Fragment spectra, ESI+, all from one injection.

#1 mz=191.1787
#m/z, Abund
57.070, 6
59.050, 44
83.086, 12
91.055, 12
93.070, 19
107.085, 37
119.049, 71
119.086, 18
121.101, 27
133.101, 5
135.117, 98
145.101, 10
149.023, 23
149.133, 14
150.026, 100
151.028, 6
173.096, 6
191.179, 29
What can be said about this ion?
Ion formula probably C14H23+. This scan alone may not settle the call. Elutes at 543 s.

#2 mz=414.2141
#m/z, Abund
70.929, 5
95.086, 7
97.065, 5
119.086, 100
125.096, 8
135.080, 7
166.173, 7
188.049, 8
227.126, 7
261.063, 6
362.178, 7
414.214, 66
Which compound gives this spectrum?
Ion formula probably C21H33KN3O3+. Another ion of the same compound would help confirm this. (p = 0.54). Elutes at 543 s.
Annotated peaks: 95.086 = C7H11+ | 97.065 = C6H9O+ | 119.086 = C9H11+ | 125.096 = C8H13O+ | 135.080 = C9H11O+ | 261.063 = C11H14KN2O3+ (loss of C10H19N) | 414.214 = C21H33KN3O3+ precursor

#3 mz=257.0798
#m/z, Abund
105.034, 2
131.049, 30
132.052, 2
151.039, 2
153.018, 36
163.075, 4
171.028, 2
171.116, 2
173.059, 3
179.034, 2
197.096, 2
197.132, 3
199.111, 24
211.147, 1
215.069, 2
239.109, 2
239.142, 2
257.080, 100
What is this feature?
Tentatively Pinocembrin, O=C1CC(c2ccccc2)Oc2cc(O)cc(O)c21 (C15H12O4, [M+H]+). Class: Flavonoids. (p = 0.62). Elutes at 547 s.
Annotated peaks: 105.034 = C7H5O+ (loss of C8H8O3) | 131.049 = C9H7O+ (loss of C6H6O3) | 151.039 = C8H7O3+ (loss of C7H6O) | 153.018 = C7H5O4+ (loss of C8H8) | 173.059 = C11H9O2+ (loss of C4H4O2) | 179.034 = C9H7O4+ (loss of C6H6) | 215.069 = C13H11O3+ (loss of C2H2O) | 257.080 = C15H13O4+ precursor
Possible structures for C15H12O4 [M+H]+ (probability): Pinocembrin, O=C1CC(c2ccccc2)Oc2cc(O)cc(O)c21 0.62 | Pinocembrin chalcone, O=C(C=Cc1ccccc1)c1c(O)cc(O)cc1O 0.08 | something else 0.30

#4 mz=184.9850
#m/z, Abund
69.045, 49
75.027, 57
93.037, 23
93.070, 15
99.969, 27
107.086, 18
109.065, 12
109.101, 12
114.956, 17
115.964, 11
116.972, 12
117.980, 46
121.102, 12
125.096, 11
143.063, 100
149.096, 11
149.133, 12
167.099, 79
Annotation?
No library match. No confident formula. Elutes at 548 s.

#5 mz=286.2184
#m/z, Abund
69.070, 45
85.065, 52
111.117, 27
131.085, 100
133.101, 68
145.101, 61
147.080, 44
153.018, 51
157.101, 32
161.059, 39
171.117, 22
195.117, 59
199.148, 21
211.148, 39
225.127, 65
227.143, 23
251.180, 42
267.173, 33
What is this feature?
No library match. No confident formula. Fragments with one fitting formula: 171.117 C13H15+, 111.117 C8H15+, 85.065 C5H9O+, 69.070 C5H9+. Elutes at 548 s.

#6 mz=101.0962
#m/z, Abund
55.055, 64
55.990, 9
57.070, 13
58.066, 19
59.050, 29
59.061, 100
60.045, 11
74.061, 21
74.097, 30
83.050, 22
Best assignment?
C6H13O+; most likely C6H12O as [M+H]+. No structure assigned. Elutes at 549 s.

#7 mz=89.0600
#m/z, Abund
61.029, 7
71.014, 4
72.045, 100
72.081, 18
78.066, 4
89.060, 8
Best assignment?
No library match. No confident formula. Fragments with one fitting formula: 61.029 C2H5O2+. Elutes at 550 s.

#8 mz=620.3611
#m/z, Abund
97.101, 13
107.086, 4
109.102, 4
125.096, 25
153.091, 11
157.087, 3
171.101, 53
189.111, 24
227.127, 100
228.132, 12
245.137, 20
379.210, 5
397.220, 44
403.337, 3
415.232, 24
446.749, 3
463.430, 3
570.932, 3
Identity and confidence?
Ion formula probably C30H54NO12+. Elutes at 550 s.
Annotated peaks: 97.101 = C7H13+ | 107.086 = C8H11+ | 125.096 = C8H13O+ | 153.091 = C9H13O2+ | 171.101 = C9H15O3+ | 189.111 = C9H17O4+ | 227.127 = C12H19O4+ | 397.220 = C21H33O7+ | 415.232 = C21H35O8+

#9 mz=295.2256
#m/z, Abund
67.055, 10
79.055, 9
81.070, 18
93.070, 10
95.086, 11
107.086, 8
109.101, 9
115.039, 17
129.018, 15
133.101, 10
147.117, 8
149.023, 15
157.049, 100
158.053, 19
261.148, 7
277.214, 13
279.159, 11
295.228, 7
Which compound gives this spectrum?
Ion formula C18H31O3+; adduct and structure open. This scan alone may not settle the call. Some main peaks are unassigned, so the spectrum may be mixed. Elutes at 551 s.

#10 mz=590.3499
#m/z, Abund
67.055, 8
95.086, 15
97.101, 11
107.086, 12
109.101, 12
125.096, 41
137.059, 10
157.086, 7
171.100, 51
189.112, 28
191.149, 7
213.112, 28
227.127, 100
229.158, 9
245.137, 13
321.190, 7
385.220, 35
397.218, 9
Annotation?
Ion formula probably C29H52NO11+. Elutes at 552 s.
Annotated peaks: 67.055 = C5H7+ | 95.086 = C7H11+ | 97.101 = C7H13+ | 107.086 = C8H11+ | 109.101 = C8H13+ | 125.096 = C8H13O+ | 137.059 = C8H9O2+ | 157.086 = C8H13O3+ | 171.100 = C9H15O3+ | 189.112 = C9H17O4+ | 213.112 = C11H17O4+ | 227.127 = C12H19O4+ | 229.158 = C16H21O+ | 245.137 = C12H21O5+ | 321.190 = C15H29O7+ | 385.220 = C20H33O7+

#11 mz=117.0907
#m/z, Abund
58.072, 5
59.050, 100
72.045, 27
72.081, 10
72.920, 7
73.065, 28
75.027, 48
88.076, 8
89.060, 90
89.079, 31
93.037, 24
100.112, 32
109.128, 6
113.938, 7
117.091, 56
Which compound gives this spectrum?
Ion formula probably C6H13O2+. May be an in-source fragment. (p = 0.76). Elutes at 554 s.
Annotated peaks: 59.050 = C3H7O+ (loss of C3H6O) | 73.065 = C4H9O+ (loss of C2H4O) | 89.060 = C4H9O2+ (loss of C2H4) | 117.091 = C6H13O2+ precursor

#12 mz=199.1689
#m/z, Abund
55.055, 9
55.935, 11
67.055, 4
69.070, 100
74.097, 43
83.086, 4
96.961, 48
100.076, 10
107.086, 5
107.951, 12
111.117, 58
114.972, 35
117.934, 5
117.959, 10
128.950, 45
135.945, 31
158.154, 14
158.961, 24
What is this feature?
C12H23O2+; most likely C12H22O2 as [M+H]+. No structure assigned. Some main peaks are unassigned, so the spectrum may be mixed. Elutes at 556 s.

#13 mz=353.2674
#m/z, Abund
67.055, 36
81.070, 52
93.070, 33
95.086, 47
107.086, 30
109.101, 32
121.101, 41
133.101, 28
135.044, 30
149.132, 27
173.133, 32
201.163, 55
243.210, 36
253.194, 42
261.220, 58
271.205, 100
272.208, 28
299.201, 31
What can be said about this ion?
Probably MG 18:3, C21H36O4, as [M+H]+. (p = 0.75). Elutes at 556 s.
Annotated peaks: 67.055 = C5H7+ | 81.070 = C6H9+ | 93.070 = C7H9+ | 95.086 = C7H11+ | 107.086 = C8H11+ | 109.101 = C8H13+ | 121.101 = C9H13+ | 133.101 = C10H13+ | 135.044 = C8H7O2+ | 149.132 = C11H17+ | 173.133 = C13H17+ (loss of C8H20O4) | 243.210 = C18H27+ (loss of C3H10O4) | 253.194 = C19H25+ (loss of C2H12O4) | 261.220 = C18H29O+ (loss of C3H8O3) | 271.205 = C19H27O+ (loss of C2H10O3)

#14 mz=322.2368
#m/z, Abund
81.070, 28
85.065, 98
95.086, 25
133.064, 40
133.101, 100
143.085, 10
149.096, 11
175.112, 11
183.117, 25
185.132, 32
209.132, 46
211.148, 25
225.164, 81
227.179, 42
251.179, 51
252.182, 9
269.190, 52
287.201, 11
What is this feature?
Ion formula probably C19H32NO3+. (p = 0.73). Elutes at 556 s.
Annotated peaks: 81.070 = C6H9+ | 85.065 = C5H9O+ | 95.086 = C7H11+ | 133.064 = C9H9O+ (loss of C10H23NO2) | 133.101 = C10H13+ (loss of C9H19NO3) | 143.085 = C11H11+ (loss of C8H21NO3) | 149.096 = C10H13O+ (loss of C9H19NO2) | 175.112 = C12H15O+ (loss of C7H17NO2) | 209.132 = C16H17+ (loss of C3H15NO3) | 211.148 = C16H19+ (loss of C3H13NO3) | 225.164 = C17H21+ (loss of C2H11NO3) | 227.179 = C17H23+ (loss of C2H9NO3) | 251.179 = C19H23+ (loss of H9NO3) | 269.190 = C19H25O+ (loss of 2 H2O + NH3) | 287.201 = C19H27O2+ (loss of H2O + NH3)

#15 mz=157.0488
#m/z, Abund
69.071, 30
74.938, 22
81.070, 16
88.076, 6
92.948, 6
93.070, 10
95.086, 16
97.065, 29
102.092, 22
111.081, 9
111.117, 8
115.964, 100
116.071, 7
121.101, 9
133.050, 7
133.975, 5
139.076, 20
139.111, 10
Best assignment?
Ion formula probably C7H9O4+. This spectrum alone may not be enough to confirm it. Some main peaks are unassigned, so the spectrum may be mixed. Elutes at 557 s.

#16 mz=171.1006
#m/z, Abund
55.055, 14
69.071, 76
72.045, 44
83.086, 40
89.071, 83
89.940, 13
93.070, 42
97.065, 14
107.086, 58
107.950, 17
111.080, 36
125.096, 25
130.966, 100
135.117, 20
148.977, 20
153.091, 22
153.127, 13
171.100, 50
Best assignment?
Ion formula probably C9H15O3+. May be an in-source fragment. (p = 0.55). Elutes at 558 s.
Annotated peaks: 55.055 = C4H7+ (loss of C5H8O3) | 69.071 = C5H9+ (loss of C4H6O3) | 83.086 = C6H11+ (loss of C3H4O3) | 93.070 = C7H9+ (loss of C2H6O3) | 97.065 = C6H9O+ (loss of C3H6O2) | 107.086 = C8H11+ (loss of CH2O2 + H2O) | 111.080 = C7H11O+ (loss of C2H4O2) | 125.096 = C8H13O+ (loss of CH2O2) | 153.091 = C9H13O2+ (loss of H2O) | 171.100 = C9H15O3+ precursor

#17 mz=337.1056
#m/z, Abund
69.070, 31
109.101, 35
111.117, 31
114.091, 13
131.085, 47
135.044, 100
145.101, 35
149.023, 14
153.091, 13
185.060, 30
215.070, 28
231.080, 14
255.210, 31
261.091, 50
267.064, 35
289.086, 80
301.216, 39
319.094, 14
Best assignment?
Likely Sesamin, c1cc2c(cc1C1OCC3C(c4ccc5c(c4)OCO5)OCC13)OCO2 (C20H18O6, [M+H-H2O]+). (p = 0.78). Elutes at 558 s.
Annotated peaks: 69.070 = C5H9+ | 131.085 = C10H11+ | 135.044 = C8H7O2+ | 149.023 = C8H5O3+ (loss of C12H12O2) | 185.060 = C12H9O2+ (loss of C8H8O3) | 215.070 = C13H11O3+ (loss of C7H6O2) | 231.080 = C17H11O+ (loss of C3H6O4) | 261.091 = C18H13O2+ (loss of C2H4O3) | 267.064 = C16H11O4+ (loss of C4H6O) | 289.086 = C19H13O3+ (loss of CH4O2)
Possible structures for C20H18O6 [M+H-H2O]+ (probability): Sesamin, c1cc2c(cc1C1OCC3C(c4ccc5c(c4)OCO5)OCC13)OCO2 0.78 | c1cc2c(c(C3OCC4C(c5ccc6c(c5)OCO6)OCC34)c1)OCO2 0.09 | c1cc2c(c(C3OCC4C(c5cccc6c5OCO6)OCC34)c1)OCO2 0.03 | something else 0.10

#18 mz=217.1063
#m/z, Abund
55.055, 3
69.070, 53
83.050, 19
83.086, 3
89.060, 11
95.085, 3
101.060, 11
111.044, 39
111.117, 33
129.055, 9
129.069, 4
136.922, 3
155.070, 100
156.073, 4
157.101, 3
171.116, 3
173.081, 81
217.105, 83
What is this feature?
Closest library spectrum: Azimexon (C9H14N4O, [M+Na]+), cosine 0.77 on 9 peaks; too weak to name it. Tentative formulas, best first: C10H17O5+ 0.85; C9H14N4NaO+ 0.15. Top candidate: [M+H]+ of C10H16O5. Under C10H17O5+: fragments: 173.081 C8H13O4+, 155.070 C8H11O3+, 129.055 C6H9O3+, 111.117 C8H15+, 111.044 C6H7O2+, 101.060 C5H9O2+, 89.060 C4H9O2+, 83.050 C5H7O+, 69.070 C5H9+. Elutes at 559 s.

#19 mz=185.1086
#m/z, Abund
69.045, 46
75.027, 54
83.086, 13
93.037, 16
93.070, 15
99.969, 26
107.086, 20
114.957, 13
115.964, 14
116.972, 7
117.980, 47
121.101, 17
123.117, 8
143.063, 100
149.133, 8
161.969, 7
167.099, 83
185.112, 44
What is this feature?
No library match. No confident formula. Losses from the precursor: H2O to 167.099, C3H6 to 143.063. Fragments with one fitting formula: 149.133 C11H17+, 123.117 C9H15+, 121.101 C9H13+, 107.086 C8H11+, 93.070 C7H9+, 83.086 C6H11+. Elutes at 560 s.

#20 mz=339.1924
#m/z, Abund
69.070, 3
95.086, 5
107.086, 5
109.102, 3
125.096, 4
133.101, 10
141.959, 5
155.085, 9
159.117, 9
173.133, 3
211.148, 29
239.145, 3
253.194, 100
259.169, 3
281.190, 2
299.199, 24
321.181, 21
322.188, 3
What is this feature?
Ion formula probably C20H28NaO3+. (p = 0.70). Elutes at 560 s.
Annotated peaks: 95.086 = C7H11+ | 107.086 = C8H11+ | 133.101 = C10H13+ | 155.085 = C12H11+ (loss of C8H17NaO3) | 159.117 = C12H15+ (loss of C8H13NaO3) | 211.148 = C16H19+ (loss of C4H9NaO3) | 253.194 = C19H25+ (loss of CH3NaO3) | 321.181 = C20H26NaO2+ (loss of H2O)
Possible structures for C20H28O3 [M+Na]+ (probability): CC(C)c1ccc2c(c1)C(O)CC1C(C)(C(=O)O)CCCC21C 0.11 | something else 0.89

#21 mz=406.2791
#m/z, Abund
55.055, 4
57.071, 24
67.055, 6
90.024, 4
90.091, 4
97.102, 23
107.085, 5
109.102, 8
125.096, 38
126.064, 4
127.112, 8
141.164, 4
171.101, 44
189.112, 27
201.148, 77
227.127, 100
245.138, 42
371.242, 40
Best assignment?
Ion formula C20H40NO7+; adduct and structure open. Class: Glycerolipids. (p = 1.00). Elutes at 560 s.
Annotated peaks: 55.055 = C4H7+ | 57.071 = C4H9+ | 67.055 = C5H7+ | 97.102 = C7H13+ | 107.085 = C8H11+ | 109.102 = C8H13+ | 125.096 = C8H13O+ | 127.112 = C8H15O+ | 141.164 = C10H21+ | 171.101 = C9H15O3+ | 189.112 = C9H17O4+ | 201.148 = C11H21O3+ | 245.138 = C12H21O5+ (loss of C8H19NO2) | 371.242 = C20H35O6+ (loss of H2O + NH3)

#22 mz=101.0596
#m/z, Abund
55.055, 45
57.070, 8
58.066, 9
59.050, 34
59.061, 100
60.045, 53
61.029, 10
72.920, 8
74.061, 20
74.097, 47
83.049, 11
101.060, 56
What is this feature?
Ion formula C5H9O2+; adduct and structure open. Elutes at 560 s.

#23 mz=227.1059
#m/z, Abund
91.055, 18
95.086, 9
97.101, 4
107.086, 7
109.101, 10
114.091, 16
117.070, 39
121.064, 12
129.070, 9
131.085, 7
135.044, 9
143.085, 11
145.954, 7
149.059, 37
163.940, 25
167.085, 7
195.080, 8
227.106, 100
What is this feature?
Tentatively Pinosylvin methyl ether, COc1cc(O)cc(C=Cc2ccccc2)c1 (C15H14O2, [M+H]+). (p = 0.52). Elutes at 561 s.
Annotated peaks: 91.055 = C7H7+ (loss of C8H8O2) | 95.086 = C7H11+ (loss of C8H4O2) | 107.086 = C8H11+ (loss of C7H4O2) | 117.070 = C9H9+ (loss of C6H6O2) | 121.064 = C8H9O+ (loss of C7H6O) | 129.070 = C10H9+ (loss of C5H6O2) | 131.085 = C10H11+ (loss of C5H4O2) | 135.044 = C8H7O2+ (loss of C7H8) | 143.085 = C11H11+ (loss of C4H4O2) | 149.059 = C9H9O2+ (loss of C6H6) | 167.085 = C13H11+ (loss of C2H4O2) | 195.080 = C14H11O+ (loss of CH4O) | 227.106 = C15H15O2+ precursor
Possible structures for C15H14O2 [M+H]+ (probability): Pinosylvin methyl ether, COc1cc(O)cc(C=Cc2ccccc2)c1 0.52 | something else 0.48

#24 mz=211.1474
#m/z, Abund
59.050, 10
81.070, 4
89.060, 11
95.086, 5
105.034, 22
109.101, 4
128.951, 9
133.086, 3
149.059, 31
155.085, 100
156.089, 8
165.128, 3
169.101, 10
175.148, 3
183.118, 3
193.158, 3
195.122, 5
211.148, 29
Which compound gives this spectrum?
Ion formula probably C16H19+. (p = 0.51). Elutes at 562 s.
Annotated peaks: 95.086 = C7H11+ (loss of C9H8) | 155.085 = C12H11+ (loss of C4H8) | 169.101 = C13H13+ (loss of C3H6) | 211.148 = C16H19+ precursor

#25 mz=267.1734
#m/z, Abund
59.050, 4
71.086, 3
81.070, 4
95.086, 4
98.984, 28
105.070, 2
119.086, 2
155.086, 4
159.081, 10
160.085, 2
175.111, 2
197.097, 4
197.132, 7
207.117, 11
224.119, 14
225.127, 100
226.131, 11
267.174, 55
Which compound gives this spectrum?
C19H23O+; most likely C19H22O as [M+H]+. No structure assigned. (p = 0.73). Elutes at 562 s.
Annotated peaks: 59.050 = C3H7O+ | 159.081 = C11H11O+ (loss of C8H12) | 197.097 = C14H13O+ (loss of C5H10) | 197.132 = C15H17+ (loss of C4H6O) | 207.117 = C16H15+ (loss of C3H8O) | 224.119 = C16H16O+• | 225.127 = C16H17O+ (loss of C3H6) | 267.174 = C19H23O+ precursor

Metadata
Listed for the study as a whole: Bacteria, Fungi
Acquired on: Q Exactive Plus
Run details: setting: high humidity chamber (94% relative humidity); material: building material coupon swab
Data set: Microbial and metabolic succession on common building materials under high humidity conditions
